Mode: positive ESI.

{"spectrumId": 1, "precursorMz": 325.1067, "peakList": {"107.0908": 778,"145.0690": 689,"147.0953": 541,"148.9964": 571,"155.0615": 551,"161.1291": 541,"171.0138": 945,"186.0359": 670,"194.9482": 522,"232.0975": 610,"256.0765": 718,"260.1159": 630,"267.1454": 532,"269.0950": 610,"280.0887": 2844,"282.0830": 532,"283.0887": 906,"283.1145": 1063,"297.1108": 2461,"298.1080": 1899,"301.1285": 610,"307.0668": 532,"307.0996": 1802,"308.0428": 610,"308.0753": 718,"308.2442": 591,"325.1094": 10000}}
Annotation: Precursor loses CO to 297.1108. Small ions: 161.1291 C7H17N2O2+. RT = 4.8 min

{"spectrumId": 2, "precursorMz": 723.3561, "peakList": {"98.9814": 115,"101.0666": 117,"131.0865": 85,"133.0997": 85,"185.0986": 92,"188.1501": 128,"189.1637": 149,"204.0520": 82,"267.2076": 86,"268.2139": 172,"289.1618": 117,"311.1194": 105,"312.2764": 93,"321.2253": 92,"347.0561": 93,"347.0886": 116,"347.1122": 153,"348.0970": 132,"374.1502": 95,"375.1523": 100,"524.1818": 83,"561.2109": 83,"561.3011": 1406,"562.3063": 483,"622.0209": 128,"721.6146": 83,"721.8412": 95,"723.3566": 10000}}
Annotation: Tentative composition C35H56NaO14+. RT = 5.5 min

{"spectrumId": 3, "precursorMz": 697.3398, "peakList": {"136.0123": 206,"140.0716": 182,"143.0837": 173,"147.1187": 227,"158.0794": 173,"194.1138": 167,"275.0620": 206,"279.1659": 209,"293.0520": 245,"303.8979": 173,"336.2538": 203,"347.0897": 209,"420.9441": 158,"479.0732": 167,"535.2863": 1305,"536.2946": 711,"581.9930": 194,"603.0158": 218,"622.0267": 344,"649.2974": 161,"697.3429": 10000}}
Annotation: Tentative composition C33H54NaO14+. This scan alone may not settle the call. RT = 5.3 min

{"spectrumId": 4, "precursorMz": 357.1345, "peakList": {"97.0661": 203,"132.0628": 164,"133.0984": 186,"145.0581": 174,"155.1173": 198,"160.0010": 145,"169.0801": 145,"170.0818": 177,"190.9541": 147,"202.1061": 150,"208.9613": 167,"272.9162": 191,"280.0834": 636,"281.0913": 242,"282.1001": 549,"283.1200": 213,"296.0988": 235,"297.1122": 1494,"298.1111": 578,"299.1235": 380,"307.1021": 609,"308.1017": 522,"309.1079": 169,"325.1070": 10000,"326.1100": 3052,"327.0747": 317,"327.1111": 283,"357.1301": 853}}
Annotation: Tentative composition C20H21O6+. This scan alone may not settle the call. Estimated probability 0.74. RT = 5.7 min.
Fragment ions: m/z 297.1122 C18H17O4+ (C2H4O2 lost) | m/z 325.1070 C19H17O5+ (CH4O lost) | m/z 357.1301 precursor

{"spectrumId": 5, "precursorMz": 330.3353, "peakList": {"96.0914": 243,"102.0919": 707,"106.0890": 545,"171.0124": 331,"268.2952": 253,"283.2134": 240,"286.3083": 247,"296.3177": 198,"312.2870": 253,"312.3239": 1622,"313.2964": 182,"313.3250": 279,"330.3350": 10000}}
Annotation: Ion formula C20H44NO2+; adduct and structure open. RT = 6.1 min

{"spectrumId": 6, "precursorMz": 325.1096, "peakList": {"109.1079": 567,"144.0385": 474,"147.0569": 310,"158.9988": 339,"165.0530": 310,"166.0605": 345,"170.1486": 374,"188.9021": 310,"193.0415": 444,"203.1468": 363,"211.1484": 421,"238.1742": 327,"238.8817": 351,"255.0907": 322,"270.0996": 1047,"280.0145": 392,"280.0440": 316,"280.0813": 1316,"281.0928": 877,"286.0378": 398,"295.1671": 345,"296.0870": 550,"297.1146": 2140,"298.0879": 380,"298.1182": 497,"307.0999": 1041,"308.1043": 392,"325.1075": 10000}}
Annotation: Precursor loses H2O to 307.0999, CO to 297.1146. RT = 4.8 min

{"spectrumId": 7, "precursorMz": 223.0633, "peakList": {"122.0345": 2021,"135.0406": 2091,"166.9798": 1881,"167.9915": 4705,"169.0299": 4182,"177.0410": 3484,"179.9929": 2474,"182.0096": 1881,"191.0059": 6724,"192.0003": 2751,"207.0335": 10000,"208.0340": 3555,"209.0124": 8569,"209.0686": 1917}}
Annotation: Likely metal adduct ion. Estimated probability 0.67. RT = 4.7 min

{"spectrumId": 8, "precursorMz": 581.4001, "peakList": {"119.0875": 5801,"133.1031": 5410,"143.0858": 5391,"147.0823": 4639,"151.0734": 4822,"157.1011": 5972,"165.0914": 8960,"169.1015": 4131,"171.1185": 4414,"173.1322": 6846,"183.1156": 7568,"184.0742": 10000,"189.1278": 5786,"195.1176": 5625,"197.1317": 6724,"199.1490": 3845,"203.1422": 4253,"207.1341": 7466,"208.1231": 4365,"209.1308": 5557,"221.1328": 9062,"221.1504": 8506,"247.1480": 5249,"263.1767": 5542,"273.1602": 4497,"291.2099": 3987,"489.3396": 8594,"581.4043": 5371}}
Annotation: Small ions: 173.1322 C13H17+, 169.1015 C13H13+, 165.0914 C10H13O2+, 157.1011 C12H13+, 143.0858 C11H11+. RT = 6.5 min

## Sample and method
Species named by the depositors: Coral
Instrument: Q Exactive
Study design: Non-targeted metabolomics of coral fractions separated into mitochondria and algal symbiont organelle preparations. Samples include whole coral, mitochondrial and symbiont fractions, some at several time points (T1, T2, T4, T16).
Project: Coral Organelles
